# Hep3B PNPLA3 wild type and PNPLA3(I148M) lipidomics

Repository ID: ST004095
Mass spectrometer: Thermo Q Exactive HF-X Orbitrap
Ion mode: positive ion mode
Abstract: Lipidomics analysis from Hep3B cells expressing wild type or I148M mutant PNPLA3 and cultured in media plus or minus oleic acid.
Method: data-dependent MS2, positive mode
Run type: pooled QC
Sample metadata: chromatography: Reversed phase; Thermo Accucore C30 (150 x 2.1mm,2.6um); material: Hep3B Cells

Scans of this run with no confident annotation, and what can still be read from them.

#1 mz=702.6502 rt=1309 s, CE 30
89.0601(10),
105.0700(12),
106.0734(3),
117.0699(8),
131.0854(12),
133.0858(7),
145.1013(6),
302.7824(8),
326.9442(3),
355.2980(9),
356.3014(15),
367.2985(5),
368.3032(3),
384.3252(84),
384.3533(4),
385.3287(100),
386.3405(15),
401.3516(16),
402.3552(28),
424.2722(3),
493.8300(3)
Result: Unassigned. The spectrum may be mixed.

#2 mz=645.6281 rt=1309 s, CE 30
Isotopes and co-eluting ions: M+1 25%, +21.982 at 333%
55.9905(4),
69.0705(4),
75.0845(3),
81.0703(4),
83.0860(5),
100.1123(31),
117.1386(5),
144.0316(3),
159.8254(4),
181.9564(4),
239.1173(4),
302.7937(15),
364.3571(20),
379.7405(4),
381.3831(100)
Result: Ion formula C42H81N2O2+; adduct and structure open.

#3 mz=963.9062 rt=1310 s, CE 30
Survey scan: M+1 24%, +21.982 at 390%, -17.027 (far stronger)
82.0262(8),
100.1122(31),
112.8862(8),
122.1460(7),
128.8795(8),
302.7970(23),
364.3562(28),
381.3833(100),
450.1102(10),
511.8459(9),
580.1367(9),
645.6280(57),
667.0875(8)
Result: Ion formula C60H119N2O6+; adduct and structure open. This ion alone may not settle the call.

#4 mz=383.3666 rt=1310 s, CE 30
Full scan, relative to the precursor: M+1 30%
69.0704(26) <C5H9+>,
71.0859(13) <C5H11+>,
81.0703(29) <C6H9+>,
83.0859(16) <C6H11+>,
95.0859(32) <C7H11+>,
97.1015(13) <C7H13+>,
107.0858(13) <C8H11+>,
109.1014(20) <C8H13+>,
111.1170(15) <C8H15+>,
121.1013(14) <C9H13+>,
123.1169(25) <C9H15+>,
134.9637(12),
135.1165(16) <C10H15+>,
135.9252(11),
147.1165(37) <C11H15+>,
149.1322(26) <C11H17+>,
161.1321(19) <C12H17+>,
163.1477(27) <C12H19+>,
175.1478(24) <C13H19+>,
177.1645(14) <C13H21+>,
189.1636(39) <C14H21+>,
203.1787(23),
205.1952(18) <C15H25+>,
208.1002(12),
215.1782(12),
217.1946(22) <C16H25+>,
226.2041(11),
229.1957(15) <C17H25+>,
257.2263(15) <C19H29+>,
259.2419(15) <C19H31+>,
271.2404(16),
301.2886(52),
302.7904(43),
313.2889(41) <C23H37+ (C5H10 lost)>,
378.2633(11),
383.3671(100) <precursor>
Result: Ion formula C28H47+; adduct and structure open.

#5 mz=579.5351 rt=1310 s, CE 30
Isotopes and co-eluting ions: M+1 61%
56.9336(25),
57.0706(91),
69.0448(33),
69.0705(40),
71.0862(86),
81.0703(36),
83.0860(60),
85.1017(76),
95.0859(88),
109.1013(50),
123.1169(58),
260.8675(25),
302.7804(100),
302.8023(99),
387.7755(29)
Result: No annotation.

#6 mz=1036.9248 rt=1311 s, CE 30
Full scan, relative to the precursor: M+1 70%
79.0546(14) <C6H7+>,
81.0704(94) <C6H9+>,
83.0860(62) <C6H11+>,
85.1016(42) <C6H13+>,
91.0545(18) <C7H7+>,
93.0701(25) <C7H9+>,
95.0858(100) <C7H11+>,
97.1015(51) <C7H13+>,
105.0701(22) <C8H9+>,
107.0857(26) <C8H11+>,
109.1013(67) <C8H13+>,
111.1171(14) <C8H15+>,
117.0699(16) <C9H9+>,
119.0854(28) <C9H11+>,
121.1014(50) <C9H13+>,
123.1168(50) <C9H15+>,
131.0853(34) <C10H11+>,
133.1010(30) <C10H13+>,
135.1167(27) <C10H15+>,
137.1324(16) <C10H17+>,
145.1010(34) <C11H13+>,
147.1165(16) <C11H15+>,
149.1322(18) <C11H17+>,
159.1166(24) <C12H15+>,
161.1322(21) <C12H17+>,
171.1165(15) <C13H15+>,
173.1324(17) <C13H17+>,
185.1323(17) <C14H17+>,
203.1792(21) <C15H23+>,
302.7966(82),
341.2829(42),
349.3458(22),
653.5471(25),
661.6112(56),
722.2432(23),
763.6613(15) <C51H87O4+>
Result: Tentative composition C67H122NO6+.

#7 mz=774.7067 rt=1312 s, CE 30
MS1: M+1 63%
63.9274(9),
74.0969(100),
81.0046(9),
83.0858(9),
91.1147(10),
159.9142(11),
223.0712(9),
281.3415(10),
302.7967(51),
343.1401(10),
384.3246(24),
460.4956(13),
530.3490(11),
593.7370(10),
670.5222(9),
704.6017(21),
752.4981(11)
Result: Not annotated.

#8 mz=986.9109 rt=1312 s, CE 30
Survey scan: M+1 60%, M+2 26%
69.0704(22) <C5H9+>,
71.0861(17) <C5H11+>,
76.0278(10),
81.0704(47) <C6H9+>,
83.0860(49) <C6H11+>,
85.1016(15) <C6H13+>,
93.0700(15) <C7H9+>,
95.0859(50) <C7H11+>,
97.1014(37) <C7H13+>,
107.0857(13) <C8H11+>,
109.1014(32) <C8H13+>,
110.1043(12),
111.1170(19) <C8H15+>,
121.1012(21) <C9H13+>,
123.1168(22) <C9H15+>,
135.1168(20) <C10H15+>,
149.1327(19) <C11H17+>,
173.0570(9),
177.1634(10) <C13H21+>,
204.8975(10),
265.2517(17),
266.2554(11),
272.7200(9),
302.7958(100),
349.1395(11),
519.3170(10),
551.4207(11) <C32H57NO6+•>,
631.5646(14),
632.5665(22),
651.8151(9),
652.0345(12),
660.5998(26),
684.0235(10),
687.6257(23),
688.6312(45),
722.2298(25)
Result: Ion formula C63H120NO6+; adduct and structure open. Likely class: Glycerolipids. A better scan would help confirm this.

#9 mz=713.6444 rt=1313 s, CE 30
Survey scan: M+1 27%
59.0511(20),
67.0548(44) <C5H7+>,
69.0703(58) <C5H9+>,
71.0860(29) <C5H11+>,
81.0702(96) <C6H9+>,
83.0859(68) <C6H11+>,
86.0590(21),
93.0701(27) <C7H9+>,
93.1135(21),
95.0856(100) <C7H11+>,
97.1013(50) <C7H13+>,
107.0860(33) <C8H11+>,
107.0907(21),
109.1012(63) <C8H13+>,
111.1170(24) <C8H15+>,
119.0639(21),
121.1009(28) <C9H13+>,
123.1168(34) <C9H15+>,
124.0501(19),
131.1480(24),
135.1165(36) <C10H15+>,
141.9915(23),
159.9268(27),
164.1211(22),
226.0090(27),
239.1343(27),
302.7908(28),
393.4574(23),
414.3726(54)
Result: Tentative composition C47H85O4+.

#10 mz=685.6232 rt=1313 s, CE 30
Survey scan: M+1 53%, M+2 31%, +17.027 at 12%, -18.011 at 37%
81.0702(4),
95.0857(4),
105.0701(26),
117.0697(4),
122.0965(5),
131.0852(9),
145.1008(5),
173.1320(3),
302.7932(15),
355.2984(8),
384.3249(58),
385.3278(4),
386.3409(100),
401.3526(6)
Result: Tentative composition C44H81N2O3+.

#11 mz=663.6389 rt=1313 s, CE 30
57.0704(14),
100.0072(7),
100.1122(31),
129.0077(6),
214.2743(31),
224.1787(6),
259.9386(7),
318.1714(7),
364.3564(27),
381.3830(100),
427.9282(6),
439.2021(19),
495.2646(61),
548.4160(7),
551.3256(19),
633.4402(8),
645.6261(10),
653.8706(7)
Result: Tentative composition C42H83N2O3+. This ion alone may not settle the call. The spectrum may be mixed.

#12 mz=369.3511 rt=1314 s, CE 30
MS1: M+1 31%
69.0704(6) <C5H9+>,
71.0860(6) <C5H11+>,
81.0703(16) <C6H9+>,
83.0859(11) <C6H11+>,
93.0702(6) <C7H9+>,
95.0858(26) <C7H11+>,
97.1013(10) <C7H13+>,
107.0857(9) <C8H11+>,
109.1013(26) <C8H13+>,
111.1169(8) <C8H15+>,
119.0856(6) <C9H11+>,
121.1011(13) <C9H13+>,
123.1168(13) <C9H15+>,
133.1010(13) <C10H13+>,
135.1166(27) <C10H15+>,
137.1323(7) <C10H17+>,
147.1165(54) <C11H15+>,
149.1322(18) <C11H17+>,
161.1321(41) <C12H17+>,
163.1476(6) <C12H19+>,
175.1479(17) <C13H19+>,
187.1479(7) <C14H19+>,
189.1635(11) <C14H21+>,
201.1632(8),
203.1789(7) <C15H23+>,
215.1792(13) <C16H23+>,
219.2102(5),
229.1947(8) <C17H25+>,
233.2260(8) <C17H29+>,
243.2101(10),
247.2416(6),
257.2257(8),
259.2418(10) <C19H31+>,
273.2571(6),
287.2724(6),
369.3506(100) <precursor>
Result: [M+H-H2O]+ of C27H46O; a weak lead is Cholesterol, CC(C)CCCC(C)C1CCC2C3CC=C4CC(O)CCC4(C)C3CCC12C or something close to it. Likely class: Steroids and steroid derivatives.
Structure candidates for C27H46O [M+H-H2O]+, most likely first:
Cholesterol, CC(C)CCCC(C)C1CCC2C3CC=C4CC(O)CCC4(C)C3CCC12C 0.34
something else 0.66

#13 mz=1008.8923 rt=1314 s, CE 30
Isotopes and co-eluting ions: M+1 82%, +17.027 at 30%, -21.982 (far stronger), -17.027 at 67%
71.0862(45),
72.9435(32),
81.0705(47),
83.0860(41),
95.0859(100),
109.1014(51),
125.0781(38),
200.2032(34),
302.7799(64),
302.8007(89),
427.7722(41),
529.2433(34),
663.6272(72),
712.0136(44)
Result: Ion formula C63H119NNaO6+; adduct and structure open. This ion alone may not settle the call.

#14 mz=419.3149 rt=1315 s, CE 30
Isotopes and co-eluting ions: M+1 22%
57.0705(31) <C4H9+>,
71.0860(100) <C5H11+>,
71.9798(10),
85.1016(48) <C6H13+>,
101.9302(10),
124.0573(11),
149.0230(87) <C8H5O3+>,
197.9240(10),
211.8327(11),
253.9553(10),
302.7910(59),
354.9946(12),
376.6528(10)
Result: Ion C26H43O4+, likely [M+H]+ of C26H42O4; structure open. The call may need more than this one scan.

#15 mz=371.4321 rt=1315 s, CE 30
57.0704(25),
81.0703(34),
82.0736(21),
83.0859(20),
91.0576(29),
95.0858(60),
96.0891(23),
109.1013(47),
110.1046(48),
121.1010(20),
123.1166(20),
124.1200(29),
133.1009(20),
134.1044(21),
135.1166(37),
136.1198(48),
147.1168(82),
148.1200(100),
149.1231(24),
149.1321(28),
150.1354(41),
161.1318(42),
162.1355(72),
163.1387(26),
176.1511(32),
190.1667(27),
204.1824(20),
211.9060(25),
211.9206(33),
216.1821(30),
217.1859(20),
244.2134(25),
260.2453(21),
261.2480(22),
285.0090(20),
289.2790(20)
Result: Not annotated. The spectrum may be mixed.

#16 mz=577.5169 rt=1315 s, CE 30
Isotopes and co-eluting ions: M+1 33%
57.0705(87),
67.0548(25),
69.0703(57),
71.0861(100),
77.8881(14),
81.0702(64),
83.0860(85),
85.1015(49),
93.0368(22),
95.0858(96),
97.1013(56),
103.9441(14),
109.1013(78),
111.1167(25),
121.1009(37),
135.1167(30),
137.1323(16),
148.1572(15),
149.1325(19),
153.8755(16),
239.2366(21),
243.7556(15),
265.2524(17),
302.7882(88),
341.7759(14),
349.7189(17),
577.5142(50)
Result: No annotation.
